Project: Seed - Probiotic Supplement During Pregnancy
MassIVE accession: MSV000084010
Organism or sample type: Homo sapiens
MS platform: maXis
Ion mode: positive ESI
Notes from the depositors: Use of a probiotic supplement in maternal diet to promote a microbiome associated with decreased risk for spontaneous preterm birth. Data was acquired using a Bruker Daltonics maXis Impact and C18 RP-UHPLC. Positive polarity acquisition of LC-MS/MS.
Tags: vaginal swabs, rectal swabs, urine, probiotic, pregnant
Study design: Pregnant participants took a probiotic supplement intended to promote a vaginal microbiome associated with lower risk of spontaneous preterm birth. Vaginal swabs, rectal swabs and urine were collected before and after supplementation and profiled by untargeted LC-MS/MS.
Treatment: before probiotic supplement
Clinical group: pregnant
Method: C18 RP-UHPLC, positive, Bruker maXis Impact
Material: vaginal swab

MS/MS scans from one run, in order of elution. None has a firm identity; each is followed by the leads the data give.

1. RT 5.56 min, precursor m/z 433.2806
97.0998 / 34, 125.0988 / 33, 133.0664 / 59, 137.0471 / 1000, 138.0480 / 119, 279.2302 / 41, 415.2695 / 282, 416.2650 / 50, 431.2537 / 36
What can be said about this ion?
Best ion formula, uncertain: C23H37N4O4+.
Peaks: 133.0664: C9H9O+; 137.0471: C5H5N4O+; 415.2695: C23H35N4O3+ (H2O lost)

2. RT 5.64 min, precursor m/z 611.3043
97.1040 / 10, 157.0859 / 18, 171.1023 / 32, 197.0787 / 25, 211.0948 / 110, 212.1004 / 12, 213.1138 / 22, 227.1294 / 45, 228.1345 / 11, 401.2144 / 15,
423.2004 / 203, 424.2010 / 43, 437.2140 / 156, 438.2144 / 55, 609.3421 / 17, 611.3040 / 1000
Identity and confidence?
Best ion formula, uncertain: C29H48NaO12+.
Peaks: 157.0859: C8H13O3+; 171.1023: C9H15O3+; 197.0787: C8H14NaO4+; 213.1138: C11H17O4+; 227.1294: C12H19O4+; 611.3040: C29H48NaO12+ precursor

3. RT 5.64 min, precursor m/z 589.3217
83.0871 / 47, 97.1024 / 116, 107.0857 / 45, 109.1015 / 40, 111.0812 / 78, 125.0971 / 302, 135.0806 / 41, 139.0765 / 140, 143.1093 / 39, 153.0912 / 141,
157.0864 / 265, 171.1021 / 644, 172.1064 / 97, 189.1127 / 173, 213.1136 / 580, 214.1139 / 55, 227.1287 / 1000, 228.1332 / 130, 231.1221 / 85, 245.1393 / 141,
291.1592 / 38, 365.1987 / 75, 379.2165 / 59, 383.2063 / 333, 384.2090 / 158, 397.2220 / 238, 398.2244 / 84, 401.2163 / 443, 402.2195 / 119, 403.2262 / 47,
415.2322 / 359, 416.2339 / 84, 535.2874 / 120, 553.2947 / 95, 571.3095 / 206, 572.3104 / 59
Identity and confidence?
Best ion formula, uncertain: C29H49O12+.
Peaks: 83.0871: C6H11+; 97.1024: C7H13+; 107.0857: C8H11+; 109.1015: C8H13+; 111.0812: C7H11O+; 125.0971: C8H13O+; 135.0806: C9H11O+; 139.0765: C8H11O2+; 153.0912: C9H13O2+; 157.0864: C8H13O3+; 171.1021: C9H15O3+; 189.1127: C9H17O4+; 213.1136: C11H17O4+; 227.1287: C12H19O4+; 231.1221: C11H19O5+; 245.1393: C12H21O5+; 365.1987: C20H29O6+; 379.2165: C21H31O6+; 383.2063: C20H31O7+; 397.2220: C21H33O7+ (C8H16O5 lost); 401.2163: C20H33O8+ (C9H16O4 lost); 415.2322: C21H35O8+ (C8H14O4 lost); 535.2874: C29H43O9+ (3 H2O lost); 571.3095: C29H47O11+ (H2O lost)

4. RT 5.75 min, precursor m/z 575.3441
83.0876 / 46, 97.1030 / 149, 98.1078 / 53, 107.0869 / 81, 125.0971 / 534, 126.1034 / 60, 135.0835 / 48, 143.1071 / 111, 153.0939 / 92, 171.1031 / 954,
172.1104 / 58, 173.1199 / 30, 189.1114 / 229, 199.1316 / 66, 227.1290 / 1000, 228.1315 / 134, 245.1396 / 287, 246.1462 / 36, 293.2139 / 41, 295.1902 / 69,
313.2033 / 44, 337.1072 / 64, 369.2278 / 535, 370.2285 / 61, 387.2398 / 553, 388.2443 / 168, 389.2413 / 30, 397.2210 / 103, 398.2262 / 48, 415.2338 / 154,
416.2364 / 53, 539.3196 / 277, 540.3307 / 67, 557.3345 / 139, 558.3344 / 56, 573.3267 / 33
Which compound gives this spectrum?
Best ion formula, uncertain: C29H51O11+.
Peaks: 83.0876: C6H11+; 97.1030: C7H13+; 107.0869: C8H11+; 125.0971: C8H13O+; 143.1071: C8H15O2+; 171.1031: C9H15O3+; 189.1114: C9H17O4+; 199.1316: C11H19O3+; 227.1290: C12H19O4+; 245.1396: C12H21O5+; 293.2139: C18H29O3+; 295.1902: C17H27O4+; 313.2033: C17H29O5+; 369.2278: C20H33O6+; 387.2398: C20H35O7+ (C9H16O4 lost); 397.2210: C21H33O7+ (C8H18O4 lost); 415.2338: C21H35O8+ (C8H16O3 lost); 539.3196: C29H47O9+ (2 H2O lost); 557.3345: C29H49O10+ (H2O lost)

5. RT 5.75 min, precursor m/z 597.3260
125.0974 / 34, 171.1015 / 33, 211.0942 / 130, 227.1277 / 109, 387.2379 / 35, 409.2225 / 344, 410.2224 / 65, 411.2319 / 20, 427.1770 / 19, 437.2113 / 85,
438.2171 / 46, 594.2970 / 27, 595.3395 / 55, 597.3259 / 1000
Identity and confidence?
Best ion formula, uncertain: C29H50NaO11+.
Peaks: 125.0974: C8H13O+; 211.0942: C9H16NaO4+; 411.2319: C20H36NaO7+ (C9H14O4 lost); 437.2113: C21H34NaO8+ (C8H16O3 lost); 597.3259: C29H50NaO11+ precursor

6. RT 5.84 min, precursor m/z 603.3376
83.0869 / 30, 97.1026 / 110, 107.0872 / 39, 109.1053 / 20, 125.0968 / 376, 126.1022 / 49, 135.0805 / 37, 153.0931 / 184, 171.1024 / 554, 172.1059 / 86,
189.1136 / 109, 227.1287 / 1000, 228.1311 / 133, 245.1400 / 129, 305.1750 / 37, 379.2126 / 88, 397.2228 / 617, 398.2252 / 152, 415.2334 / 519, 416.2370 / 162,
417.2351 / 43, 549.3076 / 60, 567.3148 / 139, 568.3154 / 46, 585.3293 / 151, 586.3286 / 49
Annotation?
Best ion formula, uncertain: C30H51O12+.
Peaks: 97.1026: C7H13+; 125.0968: C8H13O+; 153.0931: C9H13O2+; 171.1024: C9H15O3+; 189.1136: C9H17O4+; 227.1287: C12H19O4+; 245.1400: C12H21O5+; 379.2126: C21H31O6+; 397.2228: C21H33O7+; 415.2334: C21H35O8+ (C9H16O4 lost); 549.3076: C30H45O9+ (3 H2O lost); 567.3148: C30H47O10+ (2 H2O lost); 585.3293: C30H49O11+ (H2O lost)

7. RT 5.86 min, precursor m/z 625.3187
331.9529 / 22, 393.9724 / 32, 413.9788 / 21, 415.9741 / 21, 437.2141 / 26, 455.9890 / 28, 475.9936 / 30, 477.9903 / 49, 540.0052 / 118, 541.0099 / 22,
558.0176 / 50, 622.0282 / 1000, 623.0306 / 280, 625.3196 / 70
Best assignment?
Composition C30H50NaO12+; not identified further. Another ion of the same compound would help confirm this. Some main peaks are unassigned, so the spectrum may be mixed.

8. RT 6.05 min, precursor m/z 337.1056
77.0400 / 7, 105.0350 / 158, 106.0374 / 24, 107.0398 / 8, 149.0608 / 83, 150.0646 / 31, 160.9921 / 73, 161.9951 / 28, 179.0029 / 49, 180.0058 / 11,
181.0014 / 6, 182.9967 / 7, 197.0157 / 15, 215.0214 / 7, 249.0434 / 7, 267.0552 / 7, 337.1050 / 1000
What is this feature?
[M+Na]+ of C18H18O5, probably Diethylene glycol dibenzoate, O=C(OCCOCCOC(=O)c1ccccc1)c1ccccc1.
Chance of each structure for C18H18O5 [M+Na]+: 0.85 Diethylene glycol dibenzoate, O=C(OCCOCCOC(=O)c1ccccc1)c1ccccc1; 0.15 not listed
Peaks: 77.0400: C6H5+ phenyl; 105.0350: C7H5O+ benzoyl; 149.0608: C9H9O2+ (piece *CCOC(=O)c1ccccc1); 337.1050: C18H18NaO5+ precursor

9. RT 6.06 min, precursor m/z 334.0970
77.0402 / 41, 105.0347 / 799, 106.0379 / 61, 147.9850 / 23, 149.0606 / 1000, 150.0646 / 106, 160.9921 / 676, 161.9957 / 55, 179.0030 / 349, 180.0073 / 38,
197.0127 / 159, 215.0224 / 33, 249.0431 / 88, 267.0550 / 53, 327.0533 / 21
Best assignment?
Candidate ion formulas, none certain: C11H21NNaO7S+, score 0.61. Top candidate: [M+Na]+ of C11H21NO7S. Under C11H21NNaO7S+: assigned ions: 267.0550 C9H15O7S+, 197.0127 C5H9O6S+, 179.0030 C5H7O5S+, 160.9921 C5H5O4S+, 149.0606 C9H9O2+, 105.0347 C7H5O+.

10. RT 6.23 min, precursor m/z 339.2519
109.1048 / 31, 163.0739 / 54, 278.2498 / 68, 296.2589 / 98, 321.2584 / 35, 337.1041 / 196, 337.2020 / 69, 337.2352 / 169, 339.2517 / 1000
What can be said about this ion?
Composition C18H36NaO4+; not identified further. Another ion of the same compound would help confirm this.

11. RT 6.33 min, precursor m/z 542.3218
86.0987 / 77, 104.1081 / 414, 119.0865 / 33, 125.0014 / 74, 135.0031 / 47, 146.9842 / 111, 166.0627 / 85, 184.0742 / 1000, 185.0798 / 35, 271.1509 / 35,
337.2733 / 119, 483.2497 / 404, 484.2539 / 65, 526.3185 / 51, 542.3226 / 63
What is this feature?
Best ion formula, uncertain: C26H50NNaO7P+. Likely class: Glycerophospholipids.
Peaks: 104.1081: C5H14NO+; 146.9842: C4H4O4P+; 483.2497: C23H41NaO7P+ (C3H9N lost); 542.3226: C26H50NNaO7P+ precursor

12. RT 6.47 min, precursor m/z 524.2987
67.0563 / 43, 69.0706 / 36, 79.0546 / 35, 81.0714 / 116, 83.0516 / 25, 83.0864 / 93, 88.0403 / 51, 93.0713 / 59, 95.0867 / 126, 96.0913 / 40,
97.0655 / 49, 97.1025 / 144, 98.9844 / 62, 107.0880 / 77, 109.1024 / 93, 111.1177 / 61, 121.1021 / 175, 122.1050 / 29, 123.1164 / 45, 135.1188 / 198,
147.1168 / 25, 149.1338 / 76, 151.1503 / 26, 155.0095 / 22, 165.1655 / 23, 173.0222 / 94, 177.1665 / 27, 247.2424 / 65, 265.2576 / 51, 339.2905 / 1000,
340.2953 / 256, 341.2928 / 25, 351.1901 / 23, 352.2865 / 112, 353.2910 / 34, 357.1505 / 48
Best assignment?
Probably LPS 18:1, C24H46NO9P, as [M+H]+.
Peaks: 81.0714: C6H9+; 83.0864: C6H11+; 88.0403: C3H6NO2+; 93.0713: C7H9+; 95.0867: C7H11+; 97.0655: C6H9O+; 97.1025: C7H13+; 98.9844: H4O4P+; 109.1024: C8H13+; 111.1177: C8H15+; 121.1021: C9H13+; 123.1164: C9H15+; 135.1188: C10H15+; 149.1338: C11H17+; 247.2424: C18H31+; 339.2905: C21H39O3+ (C3H8NO6P lost); 352.2865: C21H38NO3+ (C3H9O6P lost)

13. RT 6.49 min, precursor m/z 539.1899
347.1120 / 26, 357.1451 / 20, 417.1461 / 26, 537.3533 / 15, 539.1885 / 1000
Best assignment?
Best ion formula, uncertain: C27H32NaO10+. Another ion of the same compound would help confirm this.

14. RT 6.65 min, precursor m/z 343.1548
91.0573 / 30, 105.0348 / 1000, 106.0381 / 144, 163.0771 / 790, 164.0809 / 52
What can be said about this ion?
[M+H]+ of C20H22O5; best candidate, uncertain: Di(propylene glycol) dibenzoate, CC(COCC(C)OC(=O)c1ccccc1)OC(=O)c1ccccc1. Likely class: Benzene and substituted derivatives.
Chance of each structure for C20H22O5 [M+H]+: 0.60 Di(propylene glycol) dibenzoate, CC(COCC(C)OC(=O)c1ccccc1)OC(=O)c1ccccc1; 0.11 2-(2-benzoyloxypropoxy)propyl benzoate, CC(COC(=O)c1ccccc1)OCC(C)OC(=O)c1ccccc1; 0.10 3-(3-benzoyloxypropoxy)propyl benzoate, O=C(OCCCOCCCOC(=O)c1ccccc1)c1ccccc1; 0.09 2-(1-benzoyloxypropan-2-yloxy)propyl benzoate, CC(COC(=O)c1ccccc1)OC(C)COC(=O)c1ccccc1; 0.10 not listed
Peaks: 105.0348: C7H5O+; 163.0771: C10H11O2+ (C10H12O3 lost)

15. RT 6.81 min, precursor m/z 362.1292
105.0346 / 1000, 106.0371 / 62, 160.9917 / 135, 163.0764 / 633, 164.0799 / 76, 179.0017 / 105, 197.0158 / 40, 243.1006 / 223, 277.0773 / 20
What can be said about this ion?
No confident match or formula.
